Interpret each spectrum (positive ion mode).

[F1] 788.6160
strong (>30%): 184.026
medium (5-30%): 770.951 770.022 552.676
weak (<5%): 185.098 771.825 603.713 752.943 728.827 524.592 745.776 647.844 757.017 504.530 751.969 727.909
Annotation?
Ion formula probably C44H87NO8P+. Observed at 71.2 min.

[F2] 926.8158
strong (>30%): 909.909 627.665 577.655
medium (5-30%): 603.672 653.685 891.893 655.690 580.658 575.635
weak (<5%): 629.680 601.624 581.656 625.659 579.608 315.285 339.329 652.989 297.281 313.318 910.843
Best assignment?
Ion formula probably C59H108NO6+. Observed at 71.3 min.

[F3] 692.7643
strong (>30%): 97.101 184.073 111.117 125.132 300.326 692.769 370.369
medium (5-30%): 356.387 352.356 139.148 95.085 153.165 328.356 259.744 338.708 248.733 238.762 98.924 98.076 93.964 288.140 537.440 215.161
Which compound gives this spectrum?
By mass alone: 139.148 C10H19+, 125.132 C9H17+, 111.117 C8H15+, 97.101 C7H13+, 95.085 C7H11+. Formula: undetermined. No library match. Observed at 71.4 min.

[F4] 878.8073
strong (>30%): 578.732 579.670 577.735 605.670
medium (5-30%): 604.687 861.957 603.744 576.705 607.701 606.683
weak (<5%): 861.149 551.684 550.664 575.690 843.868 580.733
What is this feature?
Ion formula probably C55H106NO6+. What was isolated is the M+2 isotope of that ion. Observed at 71.5 min.

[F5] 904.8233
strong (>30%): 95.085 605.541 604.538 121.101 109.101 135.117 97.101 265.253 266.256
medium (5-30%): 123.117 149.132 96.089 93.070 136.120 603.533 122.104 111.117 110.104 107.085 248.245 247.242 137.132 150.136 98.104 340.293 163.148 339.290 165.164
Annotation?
Ion formula probably C57H108NO6+. Observed at 71.6 min.

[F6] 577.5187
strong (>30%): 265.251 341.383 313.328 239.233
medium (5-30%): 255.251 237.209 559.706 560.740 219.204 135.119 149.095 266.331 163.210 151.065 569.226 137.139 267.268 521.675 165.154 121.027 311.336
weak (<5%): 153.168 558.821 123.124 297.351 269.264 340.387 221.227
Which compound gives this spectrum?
Ion formula probably C37H69O4+. Observed at 71.6 min.

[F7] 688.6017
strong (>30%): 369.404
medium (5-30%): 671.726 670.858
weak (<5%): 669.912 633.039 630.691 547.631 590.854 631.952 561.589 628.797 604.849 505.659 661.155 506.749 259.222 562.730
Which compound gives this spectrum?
Ion formula probably C47H78NO2+. A better scan would help confirm this. Some main peaks are unassigned, so the spectrum may be mixed. Observed at 71.7 min.

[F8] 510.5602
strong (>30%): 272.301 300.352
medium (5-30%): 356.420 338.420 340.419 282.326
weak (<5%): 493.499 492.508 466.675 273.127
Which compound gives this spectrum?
Ion formula C34H72NO+; adduct and structure open. A better scan would help confirm this. Some main peaks are unassigned, so the spectrum may be mixed. Observed at 71.8 min.

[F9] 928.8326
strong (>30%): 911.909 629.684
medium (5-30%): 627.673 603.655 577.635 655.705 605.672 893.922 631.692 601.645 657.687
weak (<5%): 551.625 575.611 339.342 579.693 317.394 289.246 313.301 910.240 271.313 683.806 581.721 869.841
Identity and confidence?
Ion formula probably C59H110NO6+. Observed at 71.8 min.

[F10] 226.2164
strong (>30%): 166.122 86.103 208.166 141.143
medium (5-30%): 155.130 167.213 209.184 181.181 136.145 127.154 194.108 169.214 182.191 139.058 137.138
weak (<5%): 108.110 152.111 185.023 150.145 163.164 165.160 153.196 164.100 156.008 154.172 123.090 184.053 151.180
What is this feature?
Ion formula probably C14H28NO+. Some main peaks are unassigned, so the spectrum may be mixed. Observed at 71.9 min.

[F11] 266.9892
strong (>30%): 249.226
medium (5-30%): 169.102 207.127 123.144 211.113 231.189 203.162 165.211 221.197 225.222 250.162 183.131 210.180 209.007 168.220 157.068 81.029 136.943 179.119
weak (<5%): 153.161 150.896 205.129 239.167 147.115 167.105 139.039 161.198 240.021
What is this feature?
Likely inorganic or metal-containing ion. A better scan would help confirm this. (p = 0.78). Observed at 71.9 min.

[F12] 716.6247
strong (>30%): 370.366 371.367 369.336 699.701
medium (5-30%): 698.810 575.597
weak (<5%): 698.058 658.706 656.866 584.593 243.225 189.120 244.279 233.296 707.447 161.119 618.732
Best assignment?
Ion formula probably C49H80NO2+. What was isolated is the M+2 isotope of that ion. Observed at 72.0 min.

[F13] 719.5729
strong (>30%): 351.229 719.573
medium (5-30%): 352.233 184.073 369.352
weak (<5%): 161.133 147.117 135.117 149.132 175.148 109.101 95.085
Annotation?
Probably CE 22:6, C49H76O2, as [M+Na]+. (p = 0.79). Observed at 72.0 min.
Assigned peaks: 719.573: C49H76NaO2+ precursor | 369.352: C27H45+ | 351.229: C22H32NaO2+

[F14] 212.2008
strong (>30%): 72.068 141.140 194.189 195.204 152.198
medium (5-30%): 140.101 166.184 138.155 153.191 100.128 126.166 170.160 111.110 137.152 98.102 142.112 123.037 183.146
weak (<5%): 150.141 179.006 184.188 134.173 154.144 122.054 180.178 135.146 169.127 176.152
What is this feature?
Ion formula probably C13H26NO+. Some main peaks are unassigned, so the spectrum may be mixed. Observed at 72.1 min.

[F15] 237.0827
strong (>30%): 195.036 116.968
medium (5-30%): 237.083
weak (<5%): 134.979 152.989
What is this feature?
Probably not a sample metabolite as such: calcium adduct ion, CaC8H21O3S+. (p = 0.93). Observed at 72.2 min.

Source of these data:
Source: Homo sapiens
Instrument: LTQ Orbitrap Velos
This injection: method: lipidomics LC-MS/MS, positive mode, HSS T3, LTQ Orbitrap Velos; treatment: mock infection (no virus); material: primary lung fibroblasts; time: 36 h
Project: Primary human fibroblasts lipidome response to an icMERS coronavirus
